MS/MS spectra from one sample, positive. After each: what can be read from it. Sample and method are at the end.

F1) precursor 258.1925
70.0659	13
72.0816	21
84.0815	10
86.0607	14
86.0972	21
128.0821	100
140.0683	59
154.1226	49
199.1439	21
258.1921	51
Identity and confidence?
Ion C11H24N5O2+, likely [M+H]+ of C11H23N5O2; structure open. Likely class: Carboxylic acids and derivatives. Estimated probability 0.83. RT = 0.7 min.
Possible structures for C11H23N5O2 [M+H]+ (probability): CC(C)CC(NC(=O)CCCN=C(N)N)C(N)=O (in silico) (0.12); CCC(C)C(NC(=O)CCCN=C(N)N)C(N)=O (in silico) (0.05); something else (0.83)

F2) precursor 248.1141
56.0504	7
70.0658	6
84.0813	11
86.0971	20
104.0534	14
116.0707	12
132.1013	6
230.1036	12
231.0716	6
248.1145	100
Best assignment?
Losses from the precursor: H2O to 230.1036. Fragments with one fitting formula: 116.0707 C5H10NO2+, 86.0971 C5H12N+, 84.0813 C5H10N+. No formula scored well. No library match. RT = 0.7 min

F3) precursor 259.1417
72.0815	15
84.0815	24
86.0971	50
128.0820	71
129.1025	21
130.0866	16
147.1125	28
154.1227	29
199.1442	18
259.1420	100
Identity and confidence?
Ion C13H20N2NaO2+, likely [M+Na]+ of C13H20N2O2; structure open. Another ion of the same compound would help confirm this. Estimated probability 0.89. RT = 0.7 min

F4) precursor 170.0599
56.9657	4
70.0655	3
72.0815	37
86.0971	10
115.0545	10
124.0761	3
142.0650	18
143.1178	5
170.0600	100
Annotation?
Losses from the precursor: CO to 142.0650. Ion formula C11H8NO+; adduct and structure open. RT = 0.8 min

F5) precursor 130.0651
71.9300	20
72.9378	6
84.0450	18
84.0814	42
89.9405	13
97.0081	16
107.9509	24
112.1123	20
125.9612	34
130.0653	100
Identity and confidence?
Ion formula probably C9H8N+. May be an in-source fragment. Some main peaks are unassigned, so the spectrum may be mixed. RT = 0.8 min

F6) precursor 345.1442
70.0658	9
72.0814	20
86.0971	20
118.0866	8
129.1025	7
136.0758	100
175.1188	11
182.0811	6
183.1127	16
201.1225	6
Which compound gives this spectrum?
[M+H]+ of C18H20N2O5; a weak lead is Tyr-Tyr, NC(Cc1ccc(O)cc1)C(=O)NC(Cc1ccc(O)cc1)C(=O)O or something close to it. Estimated probability 0.68. RT = 0.8 min.
Possible structures for C18H20N2O5 [M+H]+ (probability): Tyr-Tyr, NC(Cc1ccc(O)cc1)C(=O)NC(Cc1ccc(O)cc1)C(=O)O (0.68); something else (0.32)

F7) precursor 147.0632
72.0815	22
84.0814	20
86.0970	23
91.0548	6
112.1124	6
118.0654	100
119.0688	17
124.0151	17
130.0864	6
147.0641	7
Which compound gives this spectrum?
No formula scored well. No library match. RT = 0.8 min

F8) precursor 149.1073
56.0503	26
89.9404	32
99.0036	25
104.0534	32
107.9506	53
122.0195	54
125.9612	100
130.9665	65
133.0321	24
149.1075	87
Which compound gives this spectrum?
Ion formula probably C9H13N2+. Another ion of the same compound would help confirm this. Some main peaks are unassigned, so the spectrum may be mixed. RT = 1.0 min

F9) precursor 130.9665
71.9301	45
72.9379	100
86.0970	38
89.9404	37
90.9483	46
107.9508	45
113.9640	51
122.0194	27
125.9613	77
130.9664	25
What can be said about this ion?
Reads as inorganic or metal-containing ion. Estimated probability 0.80. RT = 1.0 min

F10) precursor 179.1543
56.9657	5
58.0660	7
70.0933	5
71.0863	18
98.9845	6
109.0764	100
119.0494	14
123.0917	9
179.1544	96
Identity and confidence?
Ion C11H19N2+, likely [M+H]+ of C11H18N2; structure open. Estimated probability 0.71. RT = 1.1 min.
Possible structures for C11H18N2 [M+H]+ (probability): 4-N-pentan-2-ylbenzene-1,4-diamine, CCCC(C)Nc1ccc(N)cc1 (0.09); 2-N-pentan-2-ylbenzene-1,2-diamine, CCCC(C)Nc1ccccc1N (0.04); something else (0.87)

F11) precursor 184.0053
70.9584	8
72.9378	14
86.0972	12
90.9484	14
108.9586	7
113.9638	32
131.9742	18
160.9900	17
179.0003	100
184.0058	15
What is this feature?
Reads as inorganic or metal-containing ion. Estimated probability 0.80. RT = 1.1 min

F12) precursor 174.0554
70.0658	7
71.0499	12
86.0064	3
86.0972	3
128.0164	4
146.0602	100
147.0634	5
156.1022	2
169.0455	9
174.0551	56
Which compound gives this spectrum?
Losses from the precursor: CO to 146.0602. [M+H]+ of C10H7NO2; best candidate, uncertain: 2-quinolinecarboxylic acid, O=C(O)c1ccc2ccccc2n1. Estimated probability 0.61. RT = 1.1 min.
Possible structures for C10H7NO2 [M+H]+ (probability): 2-quinolinecarboxylic acid, O=C(O)c1ccc2ccccc2n1 (0.61); something else (0.39)

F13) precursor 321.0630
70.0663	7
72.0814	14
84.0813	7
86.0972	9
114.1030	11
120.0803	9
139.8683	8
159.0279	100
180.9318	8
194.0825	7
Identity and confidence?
[M+Na]+ of C11H14N4O4S; a weak lead is 5'-Methylthioinosine, CSCC1OC(n2cnc3c(=O)[nH]cnc32)C(O)C1O or something close to it. Estimated probability 0.55. RT = 1.1 min.
Possible structures for C11H14N4O4S [M+Na]+ (probability): 5'-Methylthioinosine, CSCC1OC(n2cnc3c(=O)[nH]cnc32)C(O)C1O (0.24); CC1(n2cnc3c(=O)[nH]cnc32)OC(CO)C(O)C1S (0.06); something else (0.70)

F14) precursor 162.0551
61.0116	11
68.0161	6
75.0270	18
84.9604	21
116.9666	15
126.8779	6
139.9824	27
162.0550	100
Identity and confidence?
Ion formula probably C9H8NO2+. This scan alone may not settle the call. RT = 1.1 min

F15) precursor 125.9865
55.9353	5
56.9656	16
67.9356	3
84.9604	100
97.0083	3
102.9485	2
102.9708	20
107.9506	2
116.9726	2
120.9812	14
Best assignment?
Likely calcium adduct ion: CaC3H4NO2+. Estimated probability 0.65. RT = 1.1 min

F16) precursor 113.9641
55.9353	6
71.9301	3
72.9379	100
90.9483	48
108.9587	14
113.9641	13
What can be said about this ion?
Reads as inorganic or metal-containing ion. Estimated probability 0.80. RT = 1.2 min

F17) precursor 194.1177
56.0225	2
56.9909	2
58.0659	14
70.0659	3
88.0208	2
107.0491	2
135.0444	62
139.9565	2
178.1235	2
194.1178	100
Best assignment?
Losses from the precursor: C3H9N to 135.0444. [M]+ of C11H16NO2; best candidate, uncertain: (4-carboxyphenyl)methyl-trimethylazanium, C[N+](C)(C)Cc1ccc(C(=O)O)cc1. Estimated probability 0.57. RT = 1.2 min.
Possible structures for C11H16NO2 [M]+ (probability): (4-carboxyphenyl)methyl-trimethylazanium, C[N+](C)(C)Cc1ccc(C(=O)O)cc1 (0.57); (3-carboxyphenyl)methyl-trimethylazanium, C[N+](C)(C)Cc1cccc(C(=O)O)c1 (0.06); something else (0.37)

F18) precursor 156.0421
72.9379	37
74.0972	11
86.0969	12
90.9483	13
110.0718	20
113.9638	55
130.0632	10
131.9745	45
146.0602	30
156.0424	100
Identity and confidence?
No formula scored well. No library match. RT = 1.2 min

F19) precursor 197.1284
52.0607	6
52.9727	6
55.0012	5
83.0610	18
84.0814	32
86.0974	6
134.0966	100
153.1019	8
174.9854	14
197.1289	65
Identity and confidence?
[M+H]+ of C10H16N2O2; best candidate, uncertain: alpha-Amino-1H-pyrrole-1-hexanoic acid, NC(CCCCn1cccc1)C(=O)O. Estimated probability 0.69. RT = 1.3 min.
Possible structures for C10H16N2O2 [M+H]+ (probability): alpha-Amino-1H-pyrrole-1-hexanoic acid, NC(CCCCn1cccc1)C(=O)O (0.69); something else (0.31)

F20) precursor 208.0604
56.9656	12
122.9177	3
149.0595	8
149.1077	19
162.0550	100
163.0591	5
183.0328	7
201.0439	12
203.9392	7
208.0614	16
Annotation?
Losses from the precursor: CH2O2 to 162.0550. Ion C10H10NO4+, likely [M+H]+ of C10H9NO4; structure open. Estimated probability 0.89. RT = 1.4 min.
Possible structures for C10H9NO4 [M+H]+ (probability): JS-1, O=C(O)C1Cc2cc(O)c(O)cc2C=N1 (0.07); O=C1NC(C(=O)O)Cc2ccc(O)cc21 (0.06); 2-(5,6-dihydroxy-1H-indol-3-yl)acetic acid, O=C(O)Cc1c[nH]c2cc(O)c(O)cc12 (0.03); something else (0.84)

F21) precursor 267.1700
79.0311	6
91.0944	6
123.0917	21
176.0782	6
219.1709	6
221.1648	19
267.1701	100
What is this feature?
Losses from the precursor: CH2O2 to 221.1648. Ion C14H23N2O3+, likely [M+H]+ of C14H22N2O3; structure open. Estimated probability 0.83. RT = 1.5 min.
Possible structures for C14H22N2O3 [M+H]+ (probability): CCc1cc(CC2(C(=O)O)CCC(O)CC2)n(C)n1 (0.11); something else (0.89)

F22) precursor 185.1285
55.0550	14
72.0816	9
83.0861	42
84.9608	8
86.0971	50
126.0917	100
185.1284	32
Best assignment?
Ion C9H17N2O2+, likely [M+H]+ of C9H16N2O2; structure open. Estimated probability 0.73. RT = 1.6 min

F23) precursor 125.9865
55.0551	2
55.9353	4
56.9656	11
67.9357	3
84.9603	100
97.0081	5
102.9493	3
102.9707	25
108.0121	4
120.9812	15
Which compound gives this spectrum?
Likely calcium adduct ion: CaC3H4NO2+. Estimated probability 0.65. RT = 1.6 min

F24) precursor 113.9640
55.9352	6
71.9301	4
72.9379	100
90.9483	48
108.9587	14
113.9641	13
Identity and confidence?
Reads as inorganic or metal-containing ion. Estimated probability 0.80. RT = 1.7 min

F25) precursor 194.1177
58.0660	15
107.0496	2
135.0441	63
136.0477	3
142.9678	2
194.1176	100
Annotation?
Losses from the precursor: C3H9N to 135.0441. [M]+ of C11H16NO2; best candidate, uncertain: (4-carboxyphenyl)methyl-trimethylazanium, C[N+](C)(C)Cc1ccc(C(=O)O)cc1. Estimated probability 0.58. RT = 1.7 min.
Possible structures for C11H16NO2 [M]+ (probability): (4-carboxyphenyl)methyl-trimethylazanium, C[N+](C)(C)Cc1ccc(C(=O)O)cc1 (0.58); (3-carboxyphenyl)methyl-trimethylazanium, C[N+](C)(C)Cc1cccc(C(=O)O)c1 (0.06); something else (0.36)

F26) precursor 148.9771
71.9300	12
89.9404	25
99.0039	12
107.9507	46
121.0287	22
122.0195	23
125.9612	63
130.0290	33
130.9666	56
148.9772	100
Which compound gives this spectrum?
Reads as inorganic or metal-containing ion. Estimated probability 0.80. RT = 1.7 min

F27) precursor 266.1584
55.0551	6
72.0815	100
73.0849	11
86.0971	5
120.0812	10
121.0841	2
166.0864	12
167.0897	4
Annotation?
Ion formula probably C14H21N2O3+. What was isolated is the M+1 isotope of that ion. Estimated probability 0.57. RT = 1.9 min

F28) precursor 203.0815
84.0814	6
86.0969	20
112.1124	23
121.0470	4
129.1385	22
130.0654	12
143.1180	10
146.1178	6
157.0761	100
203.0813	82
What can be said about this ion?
Losses from the precursor: CH2O2 to 157.0761. Ion C11H11N2O2+, likely [M+H]+ of C11H10N2O2; structure open. Estimated probability 0.88. RT = 1.9 min

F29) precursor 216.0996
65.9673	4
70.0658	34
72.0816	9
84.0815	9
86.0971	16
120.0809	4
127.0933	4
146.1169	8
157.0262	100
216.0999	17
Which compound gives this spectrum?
Losses from the precursor: C3H9N to 157.0262. Ion C11H15NNaO2+, likely [M+Na]+ of C11H15NO2; structure open. This scan alone may not settle the call. Estimated probability 0.73. RT = 1.9 min

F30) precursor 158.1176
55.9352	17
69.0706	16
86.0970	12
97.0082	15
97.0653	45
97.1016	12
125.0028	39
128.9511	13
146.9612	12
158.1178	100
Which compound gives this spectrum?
Ion formula C8H16NO2+; adduct and structure open. This scan alone may not settle the call. RT = 1.9 min

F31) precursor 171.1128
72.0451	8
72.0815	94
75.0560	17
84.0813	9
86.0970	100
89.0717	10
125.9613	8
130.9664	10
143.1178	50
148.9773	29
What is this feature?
Losses from the precursor: CO to 143.1178. Ion C8H15N2O2+, likely [M+H]+ of C8H14N2O2; structure open. Estimated probability 0.72. RT = 2.0 min.
Possible structures for C8H14N2O2 [M+H]+ (probability): 2-methyl-5-propan-2-yl-2,5-dihydropyrazine-3,6-diol, CC1N=C(O)C(C(C)C)N=C1O (0.10); 3-(2-methylpropyl)piperazine-2,5-dione, CC(C)CC1NC(=O)CNC1=O (0.04); something else (0.86)

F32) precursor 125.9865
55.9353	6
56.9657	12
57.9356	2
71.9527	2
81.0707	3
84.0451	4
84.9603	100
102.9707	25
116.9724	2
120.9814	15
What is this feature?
Likely calcium adduct ion: CaC3H4NO2+. Estimated probability 0.65. RT = 2.1 min

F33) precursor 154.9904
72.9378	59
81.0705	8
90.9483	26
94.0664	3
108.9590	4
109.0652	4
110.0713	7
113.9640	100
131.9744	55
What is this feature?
Reads as inorganic or metal-containing ion. Estimated probability 0.80. RT = 2.2 min

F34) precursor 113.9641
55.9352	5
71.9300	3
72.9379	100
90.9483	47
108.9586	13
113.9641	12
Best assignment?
Likely iron adduct ion: FeC2H4NO+. Estimated probability 0.97. RT = 2.2 min

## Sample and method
Source: Rattus norvegicus
Acquired on: Q Exactive
Study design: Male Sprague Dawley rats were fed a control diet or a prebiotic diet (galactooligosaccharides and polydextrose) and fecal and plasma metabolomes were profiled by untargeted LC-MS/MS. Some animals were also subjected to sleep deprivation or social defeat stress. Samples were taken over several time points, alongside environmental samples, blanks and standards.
Treatment: prebiotic diet (GOS and polydextrose)
Sleep: sleep deprivation
Method: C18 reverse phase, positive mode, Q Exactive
Material: feces
Strain: Sprague Dawley
Time: time point 4
Latitude and longitude as deposited: 42.06 N, 87.67 W
Extract: methanol-water methanol-water (1:1)
Dataset: ONR Primary - Stool and Plasma
Keywords: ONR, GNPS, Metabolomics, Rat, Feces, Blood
